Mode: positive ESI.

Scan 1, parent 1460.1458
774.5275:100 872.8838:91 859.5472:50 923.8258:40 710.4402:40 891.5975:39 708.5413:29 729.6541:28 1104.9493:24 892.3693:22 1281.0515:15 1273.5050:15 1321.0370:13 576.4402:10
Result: Best ion formula, uncertain: C82H161N2O14P2+. Another ion of the same compound would help confirm this. Some main peaks are unassigned, so the spectrum may be mixed. RT = 1389 s

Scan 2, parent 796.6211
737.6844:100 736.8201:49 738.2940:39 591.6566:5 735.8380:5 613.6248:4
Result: Best ion formula, uncertain: C44H88NNaO7P+. This scan alone may not settle the call. Some main peaks are unassigned, so the spectrum may be mixed. RT = 1380 s

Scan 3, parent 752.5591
164.0091:100[C2H8NNaO4P+] 709.5173:97[C39H75NaO7P+ (loss of C2H5N)] 120.9666:61 307.3009:34[C21H39O+] 589.5579:32[C39H73O3+] 611.5400:28[C39H72NaO3+] 441.2394:25[C21H39NaO6P+] 145.9984:14[C2H6NNaO3P+] 752.5586:13[C41H80NNaO7P+ (precursor)] 95.0859:10[C7H11+] 135.1174:10[C10H15+] 121.1017:9[C9H13+] 97.0652:8[C6H9O+] 97.1015:8[C7H13+] 279.2694:7[C19H35O+] 109.1016:7[C8H13+] 265.2539:6[C18H33O+] 414.2758:6[C20H42NNaO4P+] 445.2698:6[C21H43NaO6P+] 149.1332:6[C11H17+] 469.2713:6[C23H43NaO6P+] 250.2542:5[C17H32N+] 629.5500:5[C39H74NaO4+] 111.1173:4[C8H15+] 289.2902:4[C21H37+] 176.9931:4 107.0859:4 123.1173:3 247.2433:3 93.0701:3 427.2601:2 339.2903:2
Result: C41H80NNaO7P+; most likely C41H80NO7P as [M+Na]+. No structure assigned. This scan alone may not settle the call. RT = 1394 s

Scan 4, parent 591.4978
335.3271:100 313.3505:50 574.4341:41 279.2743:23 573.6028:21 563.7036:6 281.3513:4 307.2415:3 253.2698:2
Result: Composition C35H68NaO5+; not identified further. Another ion of the same compound would help confirm this. RT = 1403 s

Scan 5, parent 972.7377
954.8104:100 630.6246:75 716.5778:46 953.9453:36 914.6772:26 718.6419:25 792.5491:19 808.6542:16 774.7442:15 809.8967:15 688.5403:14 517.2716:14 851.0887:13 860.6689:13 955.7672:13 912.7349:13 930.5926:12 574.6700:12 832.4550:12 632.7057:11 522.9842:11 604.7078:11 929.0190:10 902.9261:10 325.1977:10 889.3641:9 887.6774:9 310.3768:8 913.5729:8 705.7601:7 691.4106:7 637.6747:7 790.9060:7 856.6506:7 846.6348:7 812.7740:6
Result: Best ion formula, uncertain: C54H102NO13+. RT = 1392 s

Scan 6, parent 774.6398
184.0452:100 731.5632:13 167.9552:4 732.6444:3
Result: Best ion formula, uncertain: C44H89NO7P+. This scan alone may not settle the call. RT = 1395 s

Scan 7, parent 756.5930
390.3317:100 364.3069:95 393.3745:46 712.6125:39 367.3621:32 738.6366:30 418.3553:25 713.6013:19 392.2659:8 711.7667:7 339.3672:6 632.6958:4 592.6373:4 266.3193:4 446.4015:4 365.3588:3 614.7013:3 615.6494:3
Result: Best ion formula, uncertain: C43H83NO7P+. This scan alone may not settle the call. RT = 1396 s

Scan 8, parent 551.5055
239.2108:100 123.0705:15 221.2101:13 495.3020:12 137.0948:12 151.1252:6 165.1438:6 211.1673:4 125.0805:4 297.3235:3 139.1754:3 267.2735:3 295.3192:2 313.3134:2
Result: Composition C35H67O4+; not identified further. This scan alone may not settle the call. RT = 1402 s

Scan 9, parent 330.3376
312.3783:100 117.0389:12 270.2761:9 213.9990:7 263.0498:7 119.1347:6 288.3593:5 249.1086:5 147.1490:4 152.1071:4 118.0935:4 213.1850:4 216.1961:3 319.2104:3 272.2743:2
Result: Best ion formula, uncertain: C20H44NO2+. Some main peaks are unassigned, so the spectrum may be mixed. RT = 1397 s

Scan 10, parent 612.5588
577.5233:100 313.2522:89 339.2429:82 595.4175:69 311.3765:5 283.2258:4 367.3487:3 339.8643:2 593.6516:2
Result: Best ion formula, uncertain: C37H74NO5+. RT = 1405 s

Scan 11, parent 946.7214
864.6808:100[C47H94NO12+ (loss of C5H6O)] 928.7723:27 888.8322:24 886.5612:13 803.7789:10 910.8556:8 878.6332:7 812.5994:7 708.8026:6 604.7115:6 802.8275:6 761.6924:6 859.8234:6 839.5720:6 679.8688:5 790.6988:5 927.8252:4 861.7238:4 902.3345:4 650.2924:4 931.8782:4 911.8792:4 796.6305:4 662.8555:3 784.8251:3 744.7349:3 665.5392:3 832.5236:2 829.7172:2 815.5153:2 908.9961:2 797.8622:2 636.3917:2
Result: A weak lead: Hex2Cer 40:1;O2, C52H99NO13, [M+H]+. This scan alone may not settle the call. RT = 1398 s

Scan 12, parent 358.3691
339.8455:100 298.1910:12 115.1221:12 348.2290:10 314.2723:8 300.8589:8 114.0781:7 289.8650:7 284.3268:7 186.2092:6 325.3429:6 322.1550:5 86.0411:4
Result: Best ion formula, uncertain: C22H48NO2+. RT = 1381 s

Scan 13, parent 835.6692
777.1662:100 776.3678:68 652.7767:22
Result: Composition C47H93N2NaO6P+; not identified further. This scan alone may not settle the call. Some main peaks are unassigned, so the spectrum may be mixed. RT = 1401 s

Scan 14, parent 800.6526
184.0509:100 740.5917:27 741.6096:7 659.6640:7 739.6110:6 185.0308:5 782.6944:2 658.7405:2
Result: Best ion formula, uncertain: C46H91NO7P+. This scan alone may not settle the call. RT = 1385 s

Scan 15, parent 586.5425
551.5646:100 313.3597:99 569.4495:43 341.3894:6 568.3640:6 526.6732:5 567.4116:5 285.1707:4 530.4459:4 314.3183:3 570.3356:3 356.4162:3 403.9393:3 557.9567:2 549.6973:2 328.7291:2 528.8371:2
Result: Composition C35H72NO5+; not identified further. This scan alone may not settle the call. Some main peaks are unassigned, so the spectrum may be mixed. RT = 1403 s

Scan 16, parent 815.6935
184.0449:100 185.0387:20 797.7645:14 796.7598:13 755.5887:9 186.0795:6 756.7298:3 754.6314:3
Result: A weak lead: SM 42:2;O2, C47H93N2O6P, [M+H]+. The selected precursor is its M+2 isotope peak. RT = 1402 s

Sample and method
Organism: Homo sapiens
Mass spectrometer: LTQ Orbitrap Velos
Material: cells
Time: 48 h
Treatment: viral protein NSP9 plasmid
Strain: HEK293T
Title: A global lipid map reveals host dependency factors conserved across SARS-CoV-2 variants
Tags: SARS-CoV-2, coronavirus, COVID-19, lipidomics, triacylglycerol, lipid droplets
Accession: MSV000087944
